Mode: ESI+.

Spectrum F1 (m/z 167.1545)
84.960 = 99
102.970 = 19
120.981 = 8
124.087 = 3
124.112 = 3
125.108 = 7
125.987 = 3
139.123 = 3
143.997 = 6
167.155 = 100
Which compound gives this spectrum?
Tentative composition C10H19N2+. The call may need more than this one scan. Much of the strong signal is not assigned to this ion. Observed at 5.1 min.

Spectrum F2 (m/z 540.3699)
85.065 = 7 = C5H9O+
120.081 = 80 = C8H10N+
166.087 = 100 = C9H12NO2+
167.090 = 7
215.180 = 8 = C16H23+
248.128 = 7 = C14H18NO3+
321.257 = 12 = C24H33+
339.268 = 14 = C24H35O+
504.348 = 18 = C33H46NO3+
505.349 = 7
What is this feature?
[M+H]+ of C33H49NO5; best candidate, uncertain: Phe-DCA, CC(CCC(=O)NC(Cc1ccccc1)C(=O)O)C1CCC2C3CCC4CC(O)CCC4(C)C3CC(O)C12C. Likely class: Steroids and steroid derivatives. Observed at 5.0 min.
Structure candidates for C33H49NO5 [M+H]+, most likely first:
- 0.70 Phe-DCA, CC(CCC(=O)NC(Cc1ccccc1)C(=O)O)C1CCC2C3CCC4CC(O)CCC4(C)C3CC(O)C12C
- 0.04 Phenylalanine conjugated chenodeoxycholic acid, CC(CCC(=O)NC(Cc1ccccc1)C(=O)O)C1CCC2C3C(O)CC4CC(O)CCC4(C)C3CCC12C
- 0.26 something else

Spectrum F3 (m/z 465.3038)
81.070 = 69 = C6H9+
95.086 = 100 = C7H11+
107.086 = 53 = C8H11+
109.101 = 100 = C8H13+
121.101 = 59 = C9H13+
147.117 = 56 = C11H15+
161.133 = 48 = C12H17+
203.180 = 57 = C15H23+
215.180 = 82 = C16H23+
465.304 = 86 = C27H45O4S+ (precursor)
What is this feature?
Likely formula C27H48O6S ([M+H-2H2O]+, ion C27H45O4S+). Likely class: Steroids and steroid derivatives. Observed at 5.1 min.
Structure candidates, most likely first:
- 0.10 CC(CCCC(C)C1CCC2C3C(O)CC4CC(O)CCC4(C)C3CCC12C)COS(=O)(=O)O as [M+H-2H2O]+ (in silico)
- 0.07 CC(C)=CCCC(C)C1CCC2C3CC=C4CC(OS(=O)(=O)O)CCC4(C)C3CCC12C as [M+H]+
- 0.05 CC(C)C(CCC(C)C1CCC2C3C(O)CC4CC(O)CCC4(C)C3CCC12C)OS(=O)(=O)O as [M+H-2H2O]+
- 0.78 something else

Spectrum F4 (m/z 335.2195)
69.070 = 1 = C5H9+
95.086 = 1 = C7H11+
97.065 = 1 = C6H9O+
99.044 = 1 = C5H7O2+
101.060 = 1 = C5H9O2+
115.076 = 1 = C6H11O2+
195.100 = 2 = C9H16NaO3+
317.209 = 1 = C18H30NaO3+
330.706 = 1
335.220 = 100 = C18H32NaO4+ (precursor)
Which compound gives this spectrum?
Tentative composition C18H32NaO4+. Observed at 4.9 min.

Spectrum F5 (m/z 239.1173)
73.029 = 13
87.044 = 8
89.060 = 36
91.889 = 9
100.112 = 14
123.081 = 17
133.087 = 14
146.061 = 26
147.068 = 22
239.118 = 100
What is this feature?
Tentative composition C15H15N2O+. This scan alone may not settle the call. Observed at 5.0 min.

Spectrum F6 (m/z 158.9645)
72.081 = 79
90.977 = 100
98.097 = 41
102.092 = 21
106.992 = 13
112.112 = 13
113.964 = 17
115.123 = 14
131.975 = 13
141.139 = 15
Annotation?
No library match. No confident formula. Observed at 5.1 min.

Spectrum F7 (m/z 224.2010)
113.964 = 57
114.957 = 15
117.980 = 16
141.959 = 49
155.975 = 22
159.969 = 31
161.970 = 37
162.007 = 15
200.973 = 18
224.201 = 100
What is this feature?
Composition C14H26NO+; not identified further. Much of the strong signal is not assigned to this ion. Observed at 5.2 min.

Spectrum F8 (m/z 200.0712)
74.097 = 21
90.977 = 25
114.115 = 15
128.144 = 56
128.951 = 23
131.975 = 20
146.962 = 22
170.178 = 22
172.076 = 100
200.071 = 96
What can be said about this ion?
Tentative composition C12H10NO2+. The call may need more than this one scan. Much of the strong signal is not assigned to this ion. Observed at 5.2 min.

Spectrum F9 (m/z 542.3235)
86.097 = 14 = C5H12N+
91.889 = 6
104.107 = 100 = C5H14NO+
131.030 = 4
146.982 = 8 = C2H5NaO4P+
184.074 = 34
279.180 = 4
417.483 = 4
483.249 = 17 = C23H41NaO7P+
484.252 = 5
Best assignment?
Likely formula C26H50NO7P ([M+Na]+, ion C26H50NNaO7P+). Likely class: Glycerophospholipids. This scan alone may not settle the call. Observed at 5.1 min.

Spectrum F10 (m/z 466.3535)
81.070 = 10 = C6H9+
95.086 = 9 = C7H11+
104.107 = 25
281.227 = 10
395.295 = 100 = C27H39O2+
396.297 = 27
397.310 = 21
413.307 = 27
414.309 = 9
415.321 = 11
Identity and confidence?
Tentative composition C27H48NO5+. Observed at 4.9 min.

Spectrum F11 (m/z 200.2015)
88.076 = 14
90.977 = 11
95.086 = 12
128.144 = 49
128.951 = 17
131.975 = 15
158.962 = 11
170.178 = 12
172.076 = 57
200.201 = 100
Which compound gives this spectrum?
Tentative composition C12H26NO+. Observed at 5.2 min.

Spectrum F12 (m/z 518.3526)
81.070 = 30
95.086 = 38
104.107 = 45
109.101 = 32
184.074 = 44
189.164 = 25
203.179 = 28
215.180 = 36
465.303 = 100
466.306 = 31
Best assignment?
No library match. Ranked ion formulas (unconfirmed): C27H52NO6S+ (95% of fragment height). Small ions: 109.101 C8H13+, 104.107 C5H14NO+, 95.086 C7H11+, 81.070 C6H9+. Observed at 5.1 min.

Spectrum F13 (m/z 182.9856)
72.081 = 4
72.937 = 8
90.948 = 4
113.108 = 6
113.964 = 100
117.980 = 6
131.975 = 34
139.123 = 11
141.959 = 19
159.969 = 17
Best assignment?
Reads as inorganic or metal-containing ion. Observed at 5.1 min.

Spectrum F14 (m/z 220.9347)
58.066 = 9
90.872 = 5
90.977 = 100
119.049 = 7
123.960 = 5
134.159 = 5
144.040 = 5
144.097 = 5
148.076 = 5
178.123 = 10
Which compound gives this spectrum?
Reads as inorganic or metal-containing ion. This scan alone may not settle the call. Observed at 5.2 min.

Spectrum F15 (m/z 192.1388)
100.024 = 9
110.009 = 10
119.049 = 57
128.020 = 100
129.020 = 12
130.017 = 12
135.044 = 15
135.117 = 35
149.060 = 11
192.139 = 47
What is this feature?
Tentative composition C12H18NO+. Much of the strong signal is not assigned to this ion. Observed at 5.1 min.

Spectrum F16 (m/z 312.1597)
69.070 = 14 = C5H9+
112.076 = 60 = C6H10NO+ (*C(=O)N1CCCCC1)
131.050 = 15 = C9H7O+
141.070 = 16 = C11H9+
169.065 = 43 = C12H9O+
197.060 = 17 = C13H9O2+
199.076 = 19 = C13H11O2+ (*C=CC=CC=Cc1ccc2c(c1)OCO2)
227.070 = 100 = C14H11O3+ (*C(=O)C=CC=CC=Cc1ccc2c(c1)OCO2)
228.074 = 18
312.160 = 23 = C19H22NO3+ (precursor)
Which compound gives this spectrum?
[M+H]+ of C19H21NO3, probably Piperettine, O=C(C=CC=CC=Cc1ccc2c(c1)OCO2)N1CCCCC1. Observed at 5.0 min.
Structure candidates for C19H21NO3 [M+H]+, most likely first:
- 0.72 Piperettine, O=C(C=CC=CC=Cc1ccc2c(c1)OCO2)N1CCCCC1
- 0.28 something else

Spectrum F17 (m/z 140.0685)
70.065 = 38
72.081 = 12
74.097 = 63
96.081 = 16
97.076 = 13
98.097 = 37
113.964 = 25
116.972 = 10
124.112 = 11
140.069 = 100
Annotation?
Tentative composition C5H11NNaO2+. The call may need more than this one scan. Observed at 4.9 min.

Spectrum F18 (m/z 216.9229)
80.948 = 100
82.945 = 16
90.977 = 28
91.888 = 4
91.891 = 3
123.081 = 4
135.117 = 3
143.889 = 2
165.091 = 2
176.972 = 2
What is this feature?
Probably not a sample metabolite as such: salt cluster ion, C2O2ClF3Na3+. Observed at 5.2 min.

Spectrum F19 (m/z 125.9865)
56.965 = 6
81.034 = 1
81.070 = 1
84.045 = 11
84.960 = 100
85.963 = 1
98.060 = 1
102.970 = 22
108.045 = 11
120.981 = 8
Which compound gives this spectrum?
Probably not a sample metabolite as such: calcium adduct ion, CaC3H4NO2+. Observed at 5.1 min.

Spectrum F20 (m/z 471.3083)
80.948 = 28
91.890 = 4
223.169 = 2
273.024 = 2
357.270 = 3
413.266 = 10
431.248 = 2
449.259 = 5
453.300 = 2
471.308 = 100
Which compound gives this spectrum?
Tentative composition C27H44NaO5+. This scan alone may not settle the call. Observed at 4.8 min.

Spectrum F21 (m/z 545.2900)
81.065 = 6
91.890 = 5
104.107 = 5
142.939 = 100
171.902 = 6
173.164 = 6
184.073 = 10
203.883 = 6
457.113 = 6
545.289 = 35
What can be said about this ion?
Tentative composition C34H41O6+. Another ion of the same compound would help confirm this. Much of the strong signal is not assigned to this ion. Observed at 5.2 min.

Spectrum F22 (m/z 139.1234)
56.965 = 2
70.066 = 4 = C4H8N+
74.097 = 17 = C4H12N+
97.076 = 4 = C5H9N2+
98.097 = 7 = C6H12N+
111.092 = 5 = C6H11N2+
113.964 = 3
116.972 = 6
121.040 = 2
139.123 = 100 = C8H15N2+ (precursor)
What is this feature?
Tentative composition C8H15N2+. The call may need more than this one scan. Observed at 5.1 min.

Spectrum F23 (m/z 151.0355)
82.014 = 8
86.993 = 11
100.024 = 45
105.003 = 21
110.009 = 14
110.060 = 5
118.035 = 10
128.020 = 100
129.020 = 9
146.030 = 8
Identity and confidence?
Probably not a sample metabolite as such: magnesium adduct ion, MgC5H7N2O2+. Observed at 5.1 min.

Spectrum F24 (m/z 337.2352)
71.086 = 6 = C5H11+
80.948 = 6
85.101 = 3 = C6H13+
89.060 = 22
91.890 = 3
133.086 = 9
195.124 = 4
223.131 = 6 = C11H20NaO3+
321.263 = 5
337.235 = 100 = C18H34NaO4+ (precursor)
Which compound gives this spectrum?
Tentative composition C18H34NaO4+. This scan alone may not settle the call. Observed at 5.1 min.

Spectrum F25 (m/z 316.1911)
69.070 = 11 = C5H9+
86.097 = 88 = C5H12N+ (*N1CCCCC1)
95.086 = 8 = C7H11+
112.076 = 15 = C6H10NO+ (*C(=O)N1CCCCC1)
135.044 = 100 = C8H7O2+
136.048 = 10
194.155 = 17 = C12H20NO+ (*C=CCCCCC(=O)N1CCCCC1)
213.091 = 10 = C14H13O2+
231.102 = 11 = C14H15O3+ (*C(=O)CCCCC=Cc1ccc2c(c1)OCO2)
316.191 = 68 = C19H26NO3+ (precursor)
What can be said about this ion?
[M+H]+ of C19H25NO3, probably piperettine, O=C(CCCCC=Cc1ccc2c(c1)OCO2)N1CCCCC1. Likely class: Benzodioxoles. Observed at 5.1 min.
Structure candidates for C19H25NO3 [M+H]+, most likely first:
- 0.78 piperettine, O=C(CCCCC=Cc1ccc2c(c1)OCO2)N1CCCCC1
- 0.22 something else

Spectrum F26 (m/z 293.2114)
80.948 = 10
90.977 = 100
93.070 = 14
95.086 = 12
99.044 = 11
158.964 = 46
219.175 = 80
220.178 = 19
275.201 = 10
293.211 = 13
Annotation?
Composition C18H29O3+; not identified further. Much of the strong signal is not assigned to this ion. Observed at 5.3 min.

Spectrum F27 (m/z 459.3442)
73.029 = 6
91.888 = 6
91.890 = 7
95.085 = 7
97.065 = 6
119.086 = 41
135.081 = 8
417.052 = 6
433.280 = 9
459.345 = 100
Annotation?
Composition C27H48NaO4+; not identified further. Another ion of the same compound would help confirm this. Observed at 4.9 min.

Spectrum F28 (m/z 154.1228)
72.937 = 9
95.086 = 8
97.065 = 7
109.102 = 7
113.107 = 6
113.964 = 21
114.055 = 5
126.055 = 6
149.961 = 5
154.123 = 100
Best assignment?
Tentative composition C9H16NO+. Observed at 5.2 min.

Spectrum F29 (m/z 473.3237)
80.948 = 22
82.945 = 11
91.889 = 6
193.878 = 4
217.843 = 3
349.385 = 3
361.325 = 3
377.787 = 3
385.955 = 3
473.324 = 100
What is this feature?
Tentative composition C27H46NaO5+. Another ion of the same compound would help confirm this. Observed at 5.0 min.

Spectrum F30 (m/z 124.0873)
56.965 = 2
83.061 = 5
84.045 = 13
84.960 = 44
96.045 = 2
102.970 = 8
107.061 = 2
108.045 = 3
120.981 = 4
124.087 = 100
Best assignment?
Tentative composition C6H10N3+. The call may need more than this one scan. Observed at 5.2 min.

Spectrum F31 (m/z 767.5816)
81.070 = 9 = C6H9+
135.117 = 13 = C10H15+
147.117 = 9 = C11H15+
149.133 = 9 = C11H17+
161.133 = 14 = C12H17+
175.148 = 9 = C13H19+
215.180 = 9 = C16H23+
275.201 = 8 = C18H27O2+
357.279 = 100 = C24H37O2+
358.282 = 28
Annotation?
Tentative composition C48H79O7+. Observed at 4.9 min.

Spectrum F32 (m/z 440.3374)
91.890 = 9
133.101 = 7 = C10H13+
199.149 = 9 = C15H19+
227.143 = 9 = C16H19O+
319.241 = 10
337.253 = 16 = C24H33O+
369.279 = 100 = C25H37O2+
370.282 = 27
387.290 = 40 = C25H39O3+
388.294 = 10
What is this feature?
Likely Cholic Acid, Methyl Ester, COC(=O)CCC(C)C1CCC2C3C(O)CC4CC(O)CCC4(C)C3CC(O)C12C or a close isomer (C25H42O5, [M+NH4]+). Observed at 4.9 min.
Structure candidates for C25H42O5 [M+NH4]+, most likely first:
- 0.07 Homocholic acid, CC(CCCC(=O)O)C1CCC2C3C(O)CC4CC(O)CCC4(C)C3CC(O)C12C
- 0.06 7-Methyl-cholic acid, CC(CCC(=O)O)C1CCC2C3C(CC(O)C12C)C1(C)CCC(O)CC1CC3(C)O
- 0.06 Cholic Acid, Methyl Ester, COC(=O)CCC(C)C1CCC2C3C(O)CC4CC(O)CCC4(C)C3CC(O)C12C
- 0.04 COC(=O)CCC(C)C1CC(O)C2C3C(O)CC4CC(O)CCC4(C)C3CCC12C
- 0.77 something else

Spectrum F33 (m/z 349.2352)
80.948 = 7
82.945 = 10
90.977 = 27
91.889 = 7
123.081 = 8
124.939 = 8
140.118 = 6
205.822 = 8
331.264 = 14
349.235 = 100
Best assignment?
Composition C19H34NaO4+; not identified further. Another ion of the same compound would help confirm this. Observed at 5.2 min.

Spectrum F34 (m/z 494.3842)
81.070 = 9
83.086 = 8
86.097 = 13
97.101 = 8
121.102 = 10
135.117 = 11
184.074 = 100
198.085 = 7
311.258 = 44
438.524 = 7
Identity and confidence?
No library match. No confident formula. Small ions: 135.117 C10H15+, 121.102 C9H13+, 97.101 C7H13+, 86.097 C5H12N+, 83.086 C6H11+, 81.070 C6H9+. Observed at 4.8 min.

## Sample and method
Sample origin: Homo sapiens
Mass spectrometer: Q Exactive
Preparation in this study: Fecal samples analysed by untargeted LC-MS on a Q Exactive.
Clinical group: inflammatory bowel disease
Material: feces
Data set: IBD Stool Samples Metabolomics
